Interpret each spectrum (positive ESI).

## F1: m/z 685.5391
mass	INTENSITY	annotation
381.2994	8	C23H41O4+
383.3074	3	C21H44NaO4+
403.2907	2
404.2921	2
409.3287	4
431.3157	3	C27H43O4+
575.5031	9	C37H67O4+
576.5052	3
597.4850	5
685.5391	100	C41H74NaO6+ precursor
Identity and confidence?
Likely formula C41H74O6 ([M+Na]+, ion C41H74NaO6+). Retention time: 647 s.

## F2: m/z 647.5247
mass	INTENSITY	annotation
355.2843	12	C21H39O4+
369.2958	8
377.2651	6	C21H38NaO4+
383.3168	17
405.3011	15
411.3486	8
537.4874	9	C34H65O4+
577.4448	85	C33H62NaO6+
578.4492	41
647.5236	100	C38H72NaO6+ precursor
Best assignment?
Tentative composition C38H72NaO6+. This scan alone may not settle the call. Retention time: 698 s.

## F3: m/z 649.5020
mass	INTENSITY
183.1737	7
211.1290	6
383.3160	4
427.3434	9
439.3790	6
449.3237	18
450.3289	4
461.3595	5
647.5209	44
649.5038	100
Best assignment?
Tentative composition C37H70NaO7+. This ion alone may not settle the call. Retention time: 675 s.

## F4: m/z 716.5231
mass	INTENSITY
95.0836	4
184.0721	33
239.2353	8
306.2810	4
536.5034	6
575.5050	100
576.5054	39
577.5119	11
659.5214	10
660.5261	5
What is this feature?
The ion is C39H75NO8P+. Retention time: 602 s.

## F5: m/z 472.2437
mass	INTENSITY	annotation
163.0381	70	C9H7O3+
164.0419	9
220.0954	100	C12H14NO3+
221.0982	10
236.1276	16	C13H18NO3+
237.1286	5
293.1843	16	C16H25N2O3+
310.2118	52
311.2134	10
472.2428	56	C25H34N3O6+ precursor
Annotation?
[M+H]+ of C25H33N3O6; best candidate, uncertain: O=C(C=Cc1ccc(O)c(O)c1)NCCCNCCCCNC(=O)CCc1ccc(O)c(O)c1. Class: Phenols. Retention time: 201 s.
Candidates for C25H33N3O6 [M+H]+, with the chance of each: O=C(C=Cc1ccc(O)c(O)c1)NCCCNCCCCNC(=O)CCc1ccc(O)c(O)c1: 0.64; not listed: 0.36

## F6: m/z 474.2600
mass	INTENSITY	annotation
123.0427	10	C7H7O2+ (piece *Cc1ccc(O)c(O)c1)
165.0532	9	C9H9O3+ (piece *C(=O)CCc1ccc(O)c(O)c1)
222.1115	100	C12H16NO3+ (piece *CCCNC(=O)CCc1ccc(O)c(O)c1)
223.1151	16
236.1268	10	C13H18NO3+ (piece *CCCCNC(=O)CCc1ccc(O)c(O)c1)
293.1859	5
310.2116	3
456.2482	3
457.2356	4
474.2596	63	C25H36N3O6+ precursor
What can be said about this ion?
Likely Di-dihydrocaffeoyl spermidine, O=C(CCc1ccc(O)c(O)c1)NCCCCNCCCNC(=O)CCc1ccc(O)c(O)c1 (C25H35N3O6, [M+H]+). Class: Phenols. Retention time: 191 s.
Candidates for C25H35N3O6 [M+H]+, with the chance of each: Di-dihydrocaffeoyl spermidine, O=C(CCc1ccc(O)c(O)c1)NCCCCNCCCNC(=O)CCc1ccc(O)c(O)c1: 0.80; NCCCCN(CCCNC(=O)CCc1ccc(O)c(O)c1)C(=O)CCc1ccc(O)c(O)c1: 0.06; NCCCNCCCCN(C(=O)CCc1ccc(O)c(O)c1)C(=O)CCc1ccc(O)c(O)c1: 0.03; NCCCN(CCCCNC(=O)CCc1ccc(O)c(O)c1)C(=O)CCc1ccc(O)c(O)c1: 0.03; not listed: 0.08

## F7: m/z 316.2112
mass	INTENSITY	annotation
81.0698	11	C6H9+
84.0808	12	C5H10N+
102.0905	100	C5H12NO+
115.0358	13
123.1159	34	C9H15+
128.1051	14	C7H14NO+
149.0579	6	C9H9O2+
186.9850	5
316.2079	26	C16H30NO5+ precursor
Which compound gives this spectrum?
Likely formula C16H29NO5 ([M+H]+, ion C16H30NO5+). Class: Fatty Acyls. Retention time: 164 s.
Candidates for C16H29NO5 [M+H]+, with the chance of each: COC(=O)CCC(=O)OCCN1C(C)(C)CC(O)CC1(C)C: 0.11; CC1(C)CC(OC(=O)CCCC(=O)O)CC(C)(C)N1CCO (in silico): 0.03; COC(=O)CCC(=O)OC1CC(C)(C)N(CCO)C(C)(C)C1 (in silico): 0.03; not listed: 0.83

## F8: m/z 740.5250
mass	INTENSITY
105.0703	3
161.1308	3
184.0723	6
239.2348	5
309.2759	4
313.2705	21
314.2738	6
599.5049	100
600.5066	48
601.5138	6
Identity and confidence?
The ion is C41H75NO8P+. Retention time: 536 s.

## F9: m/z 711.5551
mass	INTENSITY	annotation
383.3179	6
407.3163	9	C25H43O4+
408.3163	5
410.3425	4
411.3388	4	C23H48NaO4+
431.3141	5
601.5156	6
602.5212	5
711.5537	100	C43H76NaO6+ precursor
What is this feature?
Likely formula C43H76O6 ([M+Na]+, ion C43H76NaO6+). This scan alone may not settle the call. Retention time: 656 s.

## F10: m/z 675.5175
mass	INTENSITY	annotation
237.1445	10
265.1738	7	C14H26NaO3+
411.3452	4
439.3777	4	C27H51O4+
475.3414	5
495.4445	5
503.3697	5	C29H52NaO5+
531.4127	4
673.5451	9
675.5177	100	C39H72NaO7+ precursor
What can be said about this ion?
Tentative composition C39H72NaO7+. Retention time: 715 s.

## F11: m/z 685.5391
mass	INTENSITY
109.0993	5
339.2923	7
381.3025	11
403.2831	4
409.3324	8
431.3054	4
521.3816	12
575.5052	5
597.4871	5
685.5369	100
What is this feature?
Tentative composition C43H73O6+. Retention time: 645 s.

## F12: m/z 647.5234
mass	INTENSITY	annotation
95.0837	9
211.1286	11	C10H20NaO3+
369.3027	9
391.2805	9	C22H40NaO4+
439.3763	16
449.3218	20	C25H46NaO5+
450.3298	12
461.3622	13
645.5430	11
647.5202	100	C38H72NaO6+ precursor
What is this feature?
Likely formula C38H72O6 ([M+Na]+, ion C38H72NaO6+). Class: Glycerolipids. This scan alone may not settle the call. Retention time: 677 s.

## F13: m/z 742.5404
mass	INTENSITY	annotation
132.1012	18	C6H14NO2+
184.0705	34	C5H15NO4P+
262.2514	100	C18H32N+
263.2544	17
280.2630	11	C18H34NO+
544.5128	29
545.5151	12
562.5249	20
601.5209	96
602.5206	48	C35H73NO4P+
Identity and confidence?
Tentative composition C41H77NO8P+. Retention time: 626 s.

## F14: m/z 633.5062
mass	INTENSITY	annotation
155.1421	6	C10H19O+
355.2853	6	C21H39O4+
377.2600	7	C21H38NaO4+
383.3180	7
405.2947	11	C23H42NaO4+
439.3850	13	C29H52NaO+
440.3728	6
461.3559	8	C27H50NaO4+
633.5077	100	C37H70NaO6+ precursor
What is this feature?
Likely formula C37H70O6 ([M+Na]+, ion C37H70NaO6+). Class: Glycerolipids. This scan alone may not settle the call. Retention time: 543 s.

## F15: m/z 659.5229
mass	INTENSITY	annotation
155.1414	4	C10H19O+
184.0682	4
355.2833	9	C21H39O4+
377.2632	5
437.3625	5	C27H49O4+
465.4000	7	C31H54NaO+
487.3814	5
659.5210	100	C39H72NaO6+ precursor
Which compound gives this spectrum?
Likely formula C39H72O6 ([M+Na]+, ion C39H72NaO6+). This scan alone may not settle the call. Retention time: 588 s.

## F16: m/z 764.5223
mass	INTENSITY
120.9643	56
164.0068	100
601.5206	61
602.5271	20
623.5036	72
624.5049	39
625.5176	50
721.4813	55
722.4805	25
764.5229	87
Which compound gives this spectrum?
The ion is C41H76NNaO8P+. Retention time: 586 s.

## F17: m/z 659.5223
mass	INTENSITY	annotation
355.2829	13
377.2653	7
383.3162	4	C23H43O4+
409.3309	7	C25H45O4+
410.3330	3
431.3116	4	C25H44NaO4+
549.4891	11	C35H65O4+
550.4937	4
571.4675	6
659.5231	100	C39H72NaO6+ precursor
Best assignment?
Tentative composition C39H72NaO6+. Retention time: 638 s.

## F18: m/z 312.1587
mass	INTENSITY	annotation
103.0520	8	C8H7+
112.0732	10	C6H10NO+ (piece *C(=O)N1CCCCC1)
131.0484	16	C9H7O+
138.0915	8	C8H12NO+ (piece *C=CC(=O)N1CCCCC1)
141.0688	98	C11H9+
149.0114	10
169.0632	100	C12H9O+
197.0577	31	C13H9O2+
199.0737	20	C13H11O2+ (piece *C=CC=CC=Cc1ccc2c(c1)OCO2)
227.0689	29	C14H11O3+ (piece *C(=O)C=CC=CC=Cc1ccc2c(c1)OCO2)
What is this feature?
Likely Piperettine, O=C(C=CC=CC=Cc1ccc2c(c1)OCO2)N1CCCCC1 (C19H21NO3, [M+H]+). Retention time: 396 s.
Candidates for C19H21NO3 [M+H]+, with the chance of each: Piperettine, O=C(C=CC=CC=Cc1ccc2c(c1)OCO2)N1CCCCC1: 0.70; not listed: 0.30

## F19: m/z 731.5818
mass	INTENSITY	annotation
155.0646	4
239.2375	4	C16H31O+
355.2896	7
381.2978	4
449.3251	5	C27H45O5+
475.3443	4
577.5236	8	C39H70NaO+
578.5291	5
599.5005	10	C37H68NaO4+
731.5808	100	C43H80NaO7+ precursor
Which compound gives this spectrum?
Tentative composition C43H80NaO7+. Retention time: 675 s.

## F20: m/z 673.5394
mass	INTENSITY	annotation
369.2993	8	C22H41O4+
370.3008	3
391.2820	8
409.3311	7	C25H45O4+
431.3144	4	C25H44NaO4+
563.5087	8	C38H68NaO+
564.5082	6
585.4911	3
673.5380	100	C40H74NaO6+ precursor
Best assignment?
Tentative composition C40H74NaO6+. Retention time: 686 s.

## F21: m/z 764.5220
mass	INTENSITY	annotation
120.9647	30
164.0067	73	C2H8NNaO4P+
601.5212	54
623.4998	66
624.5023	38
625.5199	100
626.5245	24
721.4783	45	C39H71NaO8P+
722.4731	21	C38H70NNaO8P+
764.5215	56	C41H76NNaO8P+ precursor
Which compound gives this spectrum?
The ion is C41H76NNaO8P+. Retention time: 576 s.

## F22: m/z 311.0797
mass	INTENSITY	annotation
92.0481	11	C6H6N+ (piece *c1ccc(N)cc1)
108.0436	37	C6H6NO+
154.0593	11	C6H8N3O2+ (piece *Nc1cc(OC)nc(OC)n1)
155.0678	9
156.0090	31
156.0748	100	C6H10N3O2+ (piece *Nc1cc(OC)nc(OC)n1)
173.0571	8
218.0246	8	C11H8NO2S+
245.1001	8	C12H13N4O2+
311.0783	13	C12H15N4O4S+ precursor
Best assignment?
Likely Sulfadimethoxine, COc1cc(NS(=O)(=O)c2ccc(N)cc2)nc(OC)n1 (C12H14N4O4S, [M+H]+). Retention time: 263 s.
Candidates for C12H14N4O4S [M+H]+, with the chance of each: Sulfadimethoxine, COc1cc(NS(=O)(=O)c2ccc(N)cc2)nc(OC)n1: 0.79; sulphamoprine, COc1cc(OC)nc(NS(=O)(=O)c2ccc(N)cc2)n1: 0.09; Sulfadoxine, COc1ncnc(NS(=O)(=O)c2ccc(N)cc2)c1OC: 0.05; not listed: 0.07

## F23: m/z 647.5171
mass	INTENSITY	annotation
123.1177	22
209.1135	58
369.2981	28
425.3260	25	C25H45O5+
439.3759	42
447.3067	100	C25H44NaO5+
448.3065	37
449.3219	25	C25H46NaO5+
537.4863	34
645.5429	30
What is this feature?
Tentative composition C38H72NaO6+. This scan alone may not settle the call. Retention time: 680 s.

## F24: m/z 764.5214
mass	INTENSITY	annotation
120.9655	24
164.0071	50
601.5174	38	C39H69O4+
602.5226	23
623.5057	38
624.5030	22	C37H71NO4P+
627.5341	100	C41H71O4+
628.5384	53
721.4749	36	C41H70O8P+
764.5203	51	C43H75NO8P+ precursor
Identity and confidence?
Tentative composition C43H75NO8P+. Retention time: 601 s.

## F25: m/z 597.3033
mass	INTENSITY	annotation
93.0699	6	C7H9+
98.9821	7	H4O4P+
109.1002	4	C8H13+
149.1332	4
155.0086	18	C3H8O5P+
173.0195	4	C3H10O6P+
261.0365	5
263.2297	4
337.2737	100	C21H37O3+
338.2753	22
What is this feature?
Tentatively the lipid LPI 18:2 (C27H49O12P, [M+H]+). Retention time: 395 s.

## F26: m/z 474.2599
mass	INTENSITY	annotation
123.0423	7	C7H7O2+
163.0371	18	C9H7O3+
165.0529	8	C9H9O3+
222.1113	100	C12H16NO3+
223.1149	14
236.1267	8	C13H18NO3+
293.1827	7	C16H25N2O3+
310.2115	9
472.2444	16
474.2604	34	C25H36N3O6+ precursor
Best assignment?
[M+H]+ of C25H35N3O6; best candidate, uncertain: Di-dihydrocaffeoyl spermidine, O=C(CCc1ccc(O)c(O)c1)NCCCCNCCCNC(=O)CCc1ccc(O)c(O)c1. Class: Phenols. Retention time: 194 s.
Candidates for C25H35N3O6 [M+H]+, with the chance of each: Di-dihydrocaffeoyl spermidine, O=C(CCc1ccc(O)c(O)c1)NCCCCNCCCNC(=O)CCc1ccc(O)c(O)c1: 0.65; NCCCCN(CCCNC(=O)CCc1ccc(O)c(O)c1)C(=O)CCc1ccc(O)c(O)c1: 0.17; NCCCN(CCCCNC(=O)CCc1ccc(O)c(O)c1)C(=O)CCc1ccc(O)c(O)c1: 0.10; NCCCNCCCCN(C(=O)CCc1ccc(O)c(O)c1)C(=O)CCc1ccc(O)c(O)c1: 0.07; not listed: 0.01

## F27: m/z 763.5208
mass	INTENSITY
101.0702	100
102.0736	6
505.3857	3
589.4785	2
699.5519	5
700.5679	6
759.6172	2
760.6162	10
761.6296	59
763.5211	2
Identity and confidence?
The ion is C42H77NaO8P+. This ion alone may not settle the call. Some main peaks are unassigned, so the spectrum may be mixed. Retention time: 707 s.

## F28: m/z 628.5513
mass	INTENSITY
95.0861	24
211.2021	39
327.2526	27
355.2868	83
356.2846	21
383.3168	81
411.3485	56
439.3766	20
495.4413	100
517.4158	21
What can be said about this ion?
The ion is C37H74NO6+. Retention time: 605 s.

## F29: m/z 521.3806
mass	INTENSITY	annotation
109.1009	9	C8H13+
127.1086	8
155.1411	14	C10H19O+
327.2512	25
349.2361	16
355.2834	37	C21H39O4+
356.2858	14
377.2641	21	C21H38NaO4+
383.3164	8	C23H43O4+
521.3799	100	C29H54NaO6+ precursor
Which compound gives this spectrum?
Tentative composition C29H54NaO6+. Retention time: 643 s.

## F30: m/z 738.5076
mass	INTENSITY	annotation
120.9643	15
164.0071	53	C2H8NNaO4P+
575.5033	35	C37H67O4+
576.5027	17
597.4842	41
598.4895	15
601.5185	100
602.5225	27
695.4647	29
738.5070	44	C39H74NNaO8P+ precursor
Best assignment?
Likely formula C39H74NO8P ([M+Na]+, ion C39H74NNaO8P+). Retention time: 572 s.

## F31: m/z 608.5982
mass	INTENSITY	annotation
224.2350	7	C15H30N+
236.2361	100	C16H30N+
237.2397	17
250.2535	12	C17H32N+
254.2450	16	C16H32NO+
255.2515	4
264.2657	4	C18H34N+
572.5717	4
590.5889	7
591.5917	5
What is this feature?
Tentatively the lipid Cer 39:1;O2 (C39H77NO3, [M+H]+). Retention time: 648 s.

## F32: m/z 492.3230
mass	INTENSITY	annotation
251.0449	32
307.1082	60	C16H20O4P+
308.1135	5
363.1712	100	C20H28O4P+
364.1742	27
419.2329	22	C24H36O4P+
420.2416	8
475.2964	7	C28H44O4P+
489.3651	5
Annotation?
[M+NH4]+ of C28H43O4P; best candidate, uncertain: bis(2,4-ditert-butylphenyl) hydrogen phosphate, CC(C)(C)c1ccc(OP(=O)(O)Oc2ccc(C(C)(C)C)cc2C(C)(C)C)c(C(C)(C)C)c1. Retention time: 493 s.
Candidates for C28H43O4P [M+NH4]+, with the chance of each: bis(2,4-ditert-butylphenyl) hydrogen phosphate, CC(C)(C)c1ccc(OP(=O)(O)Oc2ccc(C(C)(C)C)cc2C(C)(C)C)c(C(C)(C)C)c1: 0.64; bis(2,6-ditert-butylphenyl) hydrogen phosphate, CC(C)(C)c1cccc(C(C)(C)C)c1OP(=O)(O)Oc1c(C(C)(C)C)cccc1C(C)(C)C: 0.04; bis(3,5-ditert-butylphenyl) hydrogen phosphate, CC(C)(C)c1cc(OP(=O)(O)Oc2cc(C(C)(C)C)cc(C(C)(C)C)c2)cc(C(C)(C)C)c1: 0.03; not listed: 0.29

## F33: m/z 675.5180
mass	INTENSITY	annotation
123.1147	5
209.1140	21
447.3060	19	C25H44NaO5+
448.3103	5
449.3216	6
467.4130	12
475.3404	8	C27H48NaO5+
489.3888	5
673.5344	8
675.5175	100	C39H72NaO7+ precursor
Identity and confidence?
Tentative composition C39H72NaO7+. Retention time: 712 s.

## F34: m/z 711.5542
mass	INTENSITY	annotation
263.2383	2
407.3198	6
408.3177	4
409.3305	7	C25H45O4+
429.2929	6
431.3170	4
601.5163	6
602.5147	2
623.4996	7
711.5541	100	C43H76NaO6+ precursor
Best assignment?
Likely formula C43H76O6 ([M+Na]+, ion C43H76NaO6+). Retention time: 660 s.

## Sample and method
Source given for the study: food metagenome
Mass spectrometer: maXis
Sample: extract: ethanol; material: food and beverage; method: C18 RP-UHPLC, Bruker maXis Impact Q-TOF, positive mode LC-MS/MS
Data set: Global Foodomics dataset 3500
